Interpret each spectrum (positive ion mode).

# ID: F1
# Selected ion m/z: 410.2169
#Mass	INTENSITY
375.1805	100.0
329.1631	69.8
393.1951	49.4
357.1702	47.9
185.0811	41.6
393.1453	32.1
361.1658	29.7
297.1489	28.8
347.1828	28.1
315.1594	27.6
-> Mass differences fit H2O + NH3 to 375.1805. Assigned ions: 375.1805 C21H27O6+, 361.1658 C20H25O6+, 357.1702 C21H25O5+, 185.0811 C9H13O4+. Tentative composition C21H32NO7+. tR 6.7 min.

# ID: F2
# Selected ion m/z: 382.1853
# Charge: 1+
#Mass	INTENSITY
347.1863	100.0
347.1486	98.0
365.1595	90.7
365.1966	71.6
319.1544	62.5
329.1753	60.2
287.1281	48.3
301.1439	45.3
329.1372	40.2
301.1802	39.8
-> Mass differences fit NH3 to 365.1595, H2O + NH3 to 347.1486. Fragments: 365.1595 C19H25O7+, 347.1486 C19H23O6+, 319.1544 C18H23O5+, 301.1439 C18H21O4+, 287.1281 C17H19O4+. Ion formula C19H28NO7+; adduct and structure open. tR 6.7 min.

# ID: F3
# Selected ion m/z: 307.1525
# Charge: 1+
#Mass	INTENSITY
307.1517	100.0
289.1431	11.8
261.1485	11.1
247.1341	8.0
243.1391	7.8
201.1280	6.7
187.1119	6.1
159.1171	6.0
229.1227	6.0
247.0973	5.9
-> Mass differences fit H2O to 289.1431, CH2O2 to 261.1485. Small ions: 159.1171 C12H15+. tR 6.9 min.

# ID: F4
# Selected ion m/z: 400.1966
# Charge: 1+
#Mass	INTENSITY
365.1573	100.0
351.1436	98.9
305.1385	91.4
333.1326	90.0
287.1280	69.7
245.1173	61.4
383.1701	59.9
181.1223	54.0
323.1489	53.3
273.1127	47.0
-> Mass differences fit NH3 to 383.1701. Fragment formulas: 383.1701 C19H27O8+, 351.1436 C18H23O7+, 305.1385 C17H21O5+, 287.1280 C17H19O4+. C19H30NO8+; most likely C19H26O8 as [M+NH4]+. No structure assigned. tR 6.9 min.

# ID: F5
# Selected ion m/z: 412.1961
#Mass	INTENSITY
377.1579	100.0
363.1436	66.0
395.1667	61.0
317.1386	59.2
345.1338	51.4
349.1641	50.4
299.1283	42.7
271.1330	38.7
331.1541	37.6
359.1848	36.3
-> C20H30NO8+; most likely C20H26O8 as [M+NH4]+. No structure assigned. tR 6.9 min.

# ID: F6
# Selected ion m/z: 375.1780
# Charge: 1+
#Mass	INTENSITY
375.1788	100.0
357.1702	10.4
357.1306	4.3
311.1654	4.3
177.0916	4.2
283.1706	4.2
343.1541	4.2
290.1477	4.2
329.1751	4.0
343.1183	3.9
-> Fragment formulas: 283.1706 C19H23O2+, 177.0916 C11H13O2+. Tentative composition C19H28NaO6+. tR 7.0 min.

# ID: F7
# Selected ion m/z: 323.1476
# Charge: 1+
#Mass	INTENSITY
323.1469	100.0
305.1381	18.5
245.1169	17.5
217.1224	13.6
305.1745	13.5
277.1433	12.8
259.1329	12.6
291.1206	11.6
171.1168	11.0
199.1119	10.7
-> Mass differences fit H2O to 305.1381, CH2O2 to 277.1433, CH2O2 + H2O to 259.1329. Small ions: 171.1168 C13H15+. tR 7.0 min.

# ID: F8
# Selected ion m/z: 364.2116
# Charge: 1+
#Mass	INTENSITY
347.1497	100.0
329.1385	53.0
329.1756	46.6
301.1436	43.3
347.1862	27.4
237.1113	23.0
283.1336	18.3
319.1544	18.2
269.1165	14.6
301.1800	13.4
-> Mass differences fit NH3 to 347.1862, H2O + NH3 to 329.1756, C2H7N to 319.1544. Assigned ions: 347.1862 C20H27O5+, 329.1756 C20H25O4+, 301.1436 C18H21O4+, 283.1336 C18H19O3+. C20H30NO5+; most likely C20H26O5 as [M+NH4]+. No structure assigned. tR 7.0 min.

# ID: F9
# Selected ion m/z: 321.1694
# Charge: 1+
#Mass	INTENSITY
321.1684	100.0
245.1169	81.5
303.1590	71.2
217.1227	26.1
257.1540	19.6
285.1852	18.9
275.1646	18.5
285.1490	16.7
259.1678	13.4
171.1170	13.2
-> Mass differences fit H2O to 303.1590, 2 H2O to 285.1490, CH2O2 to 275.1646, CH2O2 + H2O to 257.1540. Small ions: 171.1170 C13H15+. tR 7.1 min.

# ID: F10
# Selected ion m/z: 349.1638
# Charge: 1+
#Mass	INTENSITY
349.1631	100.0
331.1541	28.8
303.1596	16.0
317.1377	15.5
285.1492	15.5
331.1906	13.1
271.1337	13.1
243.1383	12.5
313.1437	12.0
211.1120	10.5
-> Mass differences fit H2O to 331.1541, CH4O to 317.1377, CH2O2 to 303.1596, CH2O2 + H2O to 285.1492. tR 7.2 min.

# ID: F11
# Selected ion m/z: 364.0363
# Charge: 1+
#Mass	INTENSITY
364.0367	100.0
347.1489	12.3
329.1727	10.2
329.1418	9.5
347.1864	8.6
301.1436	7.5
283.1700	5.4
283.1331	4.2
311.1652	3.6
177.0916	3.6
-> Not annotated. tR 7.2 min.

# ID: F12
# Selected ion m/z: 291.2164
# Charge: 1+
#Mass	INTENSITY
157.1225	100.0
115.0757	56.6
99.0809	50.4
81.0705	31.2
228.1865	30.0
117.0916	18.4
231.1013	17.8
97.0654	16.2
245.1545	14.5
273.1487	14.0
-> C15H31O5+; most likely C15H30O5 as [M+H]+. No structure assigned. tR 7.3 min.

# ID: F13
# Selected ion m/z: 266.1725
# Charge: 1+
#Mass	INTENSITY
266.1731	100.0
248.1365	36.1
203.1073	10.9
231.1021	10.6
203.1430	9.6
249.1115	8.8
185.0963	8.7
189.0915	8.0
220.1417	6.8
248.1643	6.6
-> Tentative composition C13H25NNaO3+. Another ion of the same compound would help confirm this. tR 7.5 min.

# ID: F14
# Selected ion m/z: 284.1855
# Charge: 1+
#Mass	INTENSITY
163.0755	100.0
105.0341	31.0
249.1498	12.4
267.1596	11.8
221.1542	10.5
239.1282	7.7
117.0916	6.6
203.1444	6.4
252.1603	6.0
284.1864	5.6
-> Mass differences fit NH3 to 267.1596, H2O + NH3 to 249.1498. Main product ions: 267.1596 C15H23O4+, 249.1498 C15H21O3+, 105.0341 C7H5O+. C15H26NO4+; most likely C15H22O4 as [M+NH4]+. No structure assigned. Some main peaks are unassigned, so the spectrum may be mixed. tR 7.5 min.

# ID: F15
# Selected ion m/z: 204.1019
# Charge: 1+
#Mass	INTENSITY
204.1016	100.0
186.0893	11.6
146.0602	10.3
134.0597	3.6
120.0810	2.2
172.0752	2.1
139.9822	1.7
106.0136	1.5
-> Mass differences fit CH4O to 172.0752. Ion formula C12H14NO2+; adduct and structure open. Another ion of the same compound would help confirm this. tR 7.5 min.

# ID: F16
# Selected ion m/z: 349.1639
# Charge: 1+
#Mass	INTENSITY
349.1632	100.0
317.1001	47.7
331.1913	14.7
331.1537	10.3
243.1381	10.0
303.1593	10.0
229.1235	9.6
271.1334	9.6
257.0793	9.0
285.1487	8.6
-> Mass differences fit H2O to 331.1537, CH2O2 to 303.1593, CH2O2 + H2O to 285.1487. tR 7.6 min.

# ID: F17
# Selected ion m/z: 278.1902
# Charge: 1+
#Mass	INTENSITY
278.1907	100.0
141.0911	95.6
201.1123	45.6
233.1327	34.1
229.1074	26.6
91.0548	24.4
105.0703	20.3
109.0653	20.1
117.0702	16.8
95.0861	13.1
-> Mass differences fit C2H7N to 233.1327. Fragments: 233.1327 C18H17+, 105.0703 C8H9+, 91.0548 C7H7+. Ion formula C20H24N+; adduct and structure open. tR 7.6 min.

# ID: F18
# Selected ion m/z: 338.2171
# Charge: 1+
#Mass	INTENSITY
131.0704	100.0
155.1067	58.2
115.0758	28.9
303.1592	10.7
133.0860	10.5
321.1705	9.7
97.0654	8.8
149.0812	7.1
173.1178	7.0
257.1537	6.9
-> Candidate ion formulas, none certain: C15H32NO7+ (score 0.78, explains 62%). Top candidate: [M+NH4]+ of C15H28O7. Assuming C15H32NO7+: peaks explained: 155.1067 C9H15O2+, 149.0812 C6H13O4+, 133.0860 C6H13O3+, 131.0704 C6H11O3+, 115.0758 C6H11O2+, 97.0654 C6H9O+. tR 7.6 min.

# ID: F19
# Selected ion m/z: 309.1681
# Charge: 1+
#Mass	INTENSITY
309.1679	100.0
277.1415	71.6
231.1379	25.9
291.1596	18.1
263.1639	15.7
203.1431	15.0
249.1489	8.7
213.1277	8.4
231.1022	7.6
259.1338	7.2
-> Mass differences fit CH4O to 277.1415, CH2O2 to 263.1639. tR 7.6 min.

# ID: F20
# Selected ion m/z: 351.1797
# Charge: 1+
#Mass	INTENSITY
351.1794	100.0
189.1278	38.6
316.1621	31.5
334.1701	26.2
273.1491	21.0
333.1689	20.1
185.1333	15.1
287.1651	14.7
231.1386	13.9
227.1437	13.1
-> Mass differences fit H2O to 333.1689, CH2O2 + H2O to 287.1651, C6H10O5 to 189.1278. Main product ions: 273.1491 C17H21O3+, 189.1278 C13H17O+, 185.1333 C14H17+. Tentative composition C19H27O6+. tR 7.6 min.

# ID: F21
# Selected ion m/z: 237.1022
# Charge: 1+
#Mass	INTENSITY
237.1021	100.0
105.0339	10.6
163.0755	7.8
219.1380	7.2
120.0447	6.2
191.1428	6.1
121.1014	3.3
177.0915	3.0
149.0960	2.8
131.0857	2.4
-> Small ions: 149.0960 C10H13O+, 131.0857 C10H11+, 121.1014 C9H13+. tR 7.7 min.

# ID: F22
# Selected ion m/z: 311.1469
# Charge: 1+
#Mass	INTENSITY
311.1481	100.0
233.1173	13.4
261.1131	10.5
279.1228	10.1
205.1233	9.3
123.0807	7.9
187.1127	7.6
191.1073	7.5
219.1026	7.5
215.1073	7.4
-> Small ions: 123.0807 C8H11O+. tR 7.7 min.

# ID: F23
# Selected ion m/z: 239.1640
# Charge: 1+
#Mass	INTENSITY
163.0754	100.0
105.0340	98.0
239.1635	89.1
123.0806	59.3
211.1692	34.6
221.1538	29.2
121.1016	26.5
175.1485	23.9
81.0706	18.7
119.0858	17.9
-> Mass differences fit H2O to 221.1538, CO to 211.1692, CH2O2 + H2O to 175.1485. Main product ions: 211.1692 C13H23O2+, 123.0806 C8H11O+, 105.0340 C7H5O+. C14H23O3+; most likely C14H22O3 as [M+H]+. No structure assigned. tR 7.7 min.

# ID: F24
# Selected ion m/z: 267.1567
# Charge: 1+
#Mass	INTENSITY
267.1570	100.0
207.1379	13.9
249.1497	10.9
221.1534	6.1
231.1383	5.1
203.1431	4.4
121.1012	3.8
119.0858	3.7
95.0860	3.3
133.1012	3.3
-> C13H24NaO4+; most likely C13H24O4 as [M+Na]+. No structure assigned. Another ion of the same compound would help confirm this. tR 7.7 min.

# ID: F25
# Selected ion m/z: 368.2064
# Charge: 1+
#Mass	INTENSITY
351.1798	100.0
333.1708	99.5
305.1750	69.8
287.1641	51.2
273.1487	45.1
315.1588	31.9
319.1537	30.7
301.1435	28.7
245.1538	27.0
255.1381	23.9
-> Mass differences fit NH3 to 351.1798, H2O + NH3 to 333.1708. Main product ions: 333.1708 C19H25O5+, 319.1537 C18H23O5+, 315.1588 C19H23O4+, 305.1750 C18H25O4+, 287.1641 C18H23O3+, 273.1487 C17H21O3+. C19H30NO6+; most likely C19H26O6 as [M+NH4]+. No structure assigned. tR 7.7 min.

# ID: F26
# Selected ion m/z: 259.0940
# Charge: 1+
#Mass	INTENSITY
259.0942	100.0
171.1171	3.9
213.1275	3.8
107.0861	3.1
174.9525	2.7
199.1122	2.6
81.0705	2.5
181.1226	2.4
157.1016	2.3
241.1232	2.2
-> Fragment formulas: 157.1016 C12H13+, 107.0861 C8H11+, 81.0705 C6H9+. C13H16NaO4+; most likely C13H16O4 as [M+Na]+. No structure assigned. tR 7.7 min.

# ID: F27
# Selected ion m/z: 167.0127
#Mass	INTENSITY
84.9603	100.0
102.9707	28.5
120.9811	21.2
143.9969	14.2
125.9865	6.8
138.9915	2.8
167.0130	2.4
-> Likely inorganic or metal-containing ion. tR 7.8 min.

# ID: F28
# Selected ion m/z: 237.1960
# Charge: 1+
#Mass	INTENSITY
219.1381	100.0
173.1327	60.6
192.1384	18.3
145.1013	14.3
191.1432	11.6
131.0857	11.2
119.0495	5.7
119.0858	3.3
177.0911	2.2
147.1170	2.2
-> Mass differences fit C2H7N to 192.1384. Tentative composition C14H25N2O+. Another ion of the same compound would help confirm this. tR 7.8 min.

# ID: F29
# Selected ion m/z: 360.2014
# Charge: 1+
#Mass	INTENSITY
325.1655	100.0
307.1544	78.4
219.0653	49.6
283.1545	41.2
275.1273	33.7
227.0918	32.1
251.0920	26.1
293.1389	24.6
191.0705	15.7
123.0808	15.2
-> Mass differences fit H2O + NH3 to 325.1655. Assigned ions: 325.1655 C17H25O6+, 307.1544 C17H23O5+. Tentative composition C17H30NO7+. tR 7.8 min.

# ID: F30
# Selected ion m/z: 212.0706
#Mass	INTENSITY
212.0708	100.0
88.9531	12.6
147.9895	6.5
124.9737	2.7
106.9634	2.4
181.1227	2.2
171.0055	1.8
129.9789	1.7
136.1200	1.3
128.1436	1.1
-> Unknown. tR 7.8 min.

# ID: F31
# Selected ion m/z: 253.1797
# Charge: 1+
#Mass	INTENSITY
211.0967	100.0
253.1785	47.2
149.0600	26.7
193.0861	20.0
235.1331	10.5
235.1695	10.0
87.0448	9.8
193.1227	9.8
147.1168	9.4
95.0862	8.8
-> Fragment formulas: 235.1695 C15H23O2+, 87.0448 C4H7O2+. C15H25O3+; most likely C15H24O3 as [M+H]+. No structure assigned. Some main peaks are unassigned, so the spectrum may be mixed. tR 7.9 min.

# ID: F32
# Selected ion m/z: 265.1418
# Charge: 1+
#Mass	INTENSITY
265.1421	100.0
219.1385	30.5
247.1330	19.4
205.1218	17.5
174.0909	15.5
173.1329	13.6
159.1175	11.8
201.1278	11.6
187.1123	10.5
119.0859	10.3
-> Mass differences fit C2H4O2 to 205.1218. Tentative composition C13H22NaO4+. Another ion of the same compound would help confirm this. tR 7.9 min.

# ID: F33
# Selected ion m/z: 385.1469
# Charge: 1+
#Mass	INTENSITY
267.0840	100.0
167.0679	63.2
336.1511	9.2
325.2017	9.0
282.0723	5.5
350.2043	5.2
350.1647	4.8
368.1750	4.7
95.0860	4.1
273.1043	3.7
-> Peaks explained: 267.0840 C11H16NaO6+, 167.0679 C7H12NaO3+, 95.0860 C7H11+. Tentative composition C16H26NaO9+. tR 7.9 min.

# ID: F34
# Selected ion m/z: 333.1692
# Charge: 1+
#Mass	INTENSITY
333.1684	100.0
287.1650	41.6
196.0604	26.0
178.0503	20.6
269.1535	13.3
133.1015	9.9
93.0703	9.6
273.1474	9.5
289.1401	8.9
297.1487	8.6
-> Mass differences fit 2 H2O to 297.1487, CH2O2 to 287.1650, CH2O2 + H2O to 269.1535. Small ions: 133.1015 C10H13+, 93.0703 C7H9+. tR 8.0 min.

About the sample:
Source given for the study: environmental samples
Acquired on: Q Exactive
Method: acidic mobile phase
Material: seawater dissolved organic matter
Setting: surface seawater, pier
Project: 2D-DOM I
Tags: DOM, Metabolomics, Non-targted Metabolomics
MassIVE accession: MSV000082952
